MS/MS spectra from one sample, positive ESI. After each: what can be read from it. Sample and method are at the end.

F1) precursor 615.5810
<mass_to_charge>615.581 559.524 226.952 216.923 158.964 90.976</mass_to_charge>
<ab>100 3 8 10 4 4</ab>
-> Reads as inorganic or metal-containing ion. Estimated probability 0.80. RT = 734 s

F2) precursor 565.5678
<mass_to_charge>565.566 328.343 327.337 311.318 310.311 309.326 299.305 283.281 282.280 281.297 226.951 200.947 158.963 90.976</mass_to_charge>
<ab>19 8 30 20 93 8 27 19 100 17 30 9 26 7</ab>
<assignment>"precursor" "" "C20H43N2O+" "" "C20H40NO+" "C20H41N2+" "C18H39N2O+" "" "C18H36NO+" "C18H37N2+" "" "" "" ""</assignment>
-> Tentatively N-[2-(hexadecanoylamino)ethyl]octadecanamide, CCCCCCCCCCCCCCCCCC(=O)NCCNC(=O)CCCCCCCCCCCCCCC or a related isomer (C36H72N2O2, [M+H]+). Estimated probability 0.55. RT = 784 s.
Chance of each structure for C36H72N2O2 [M+H]+: N-[2-(hexadecanoylamino)ethyl]octadecanamide, CCCCCCCCCCCCCCCCCC(=O)NCCNC(=O)CCCCCCCCCCCCCCC, p=0.55; not listed, p=0.45

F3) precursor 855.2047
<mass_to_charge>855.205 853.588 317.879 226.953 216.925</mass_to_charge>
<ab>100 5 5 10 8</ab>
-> Reads as siloxane background ion. A better scan would help confirm this. Estimated probability 0.93. RT = 654 s

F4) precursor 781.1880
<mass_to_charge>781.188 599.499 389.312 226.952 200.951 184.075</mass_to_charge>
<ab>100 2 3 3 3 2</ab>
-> Reads as siloxane background ion. A better scan would help confirm this. Estimated probability 0.93. RT = 628 s

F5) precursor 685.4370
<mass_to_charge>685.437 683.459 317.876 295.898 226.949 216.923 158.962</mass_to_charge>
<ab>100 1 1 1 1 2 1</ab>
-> Composition C42H63NaO4P+; not identified further. Another ion of the same compound would help confirm this. RT = 704 s

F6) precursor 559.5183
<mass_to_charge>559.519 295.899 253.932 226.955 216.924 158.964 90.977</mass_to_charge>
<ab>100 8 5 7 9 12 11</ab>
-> Reads as inorganic or metal-containing ion. Estimated probability 0.80. RT = 750 s

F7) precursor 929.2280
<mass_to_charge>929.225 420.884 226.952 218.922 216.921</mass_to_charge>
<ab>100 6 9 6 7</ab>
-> Reads as siloxane background ion. A better scan would help confirm this. Estimated probability 0.93. RT = 681 s

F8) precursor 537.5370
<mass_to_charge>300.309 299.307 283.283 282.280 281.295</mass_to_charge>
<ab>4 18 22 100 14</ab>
<assignment>"" "C18H39N2O+" "" "C18H36NO+" "C18H37N2+"</assignment>
-> Tentatively N-[2-(hexadecanoylamino)ethyl]hexadecanamide, CCCCCCCCCCCCCCCC(=O)NCCNC(=O)CCCCCCCCCCCCCCC or a related isomer (C34H68N2O2, [M+H]+). Estimated probability 0.68. RT = 719 s.
Chance of each structure for C34H68N2O2 [M+H]+: N-[2-(hexadecanoylamino)ethyl]hexadecanamide, CCCCCCCCCCCCCCCC(=O)NCCNC(=O)CCCCCCCCCCCCCCC, p=0.68; not listed, p=0.32

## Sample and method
Mass spectrometer: maXis
Sample metadata: method: C18 RP-UHPLC, positive ESI, maXis Impact; run type: blank
Study: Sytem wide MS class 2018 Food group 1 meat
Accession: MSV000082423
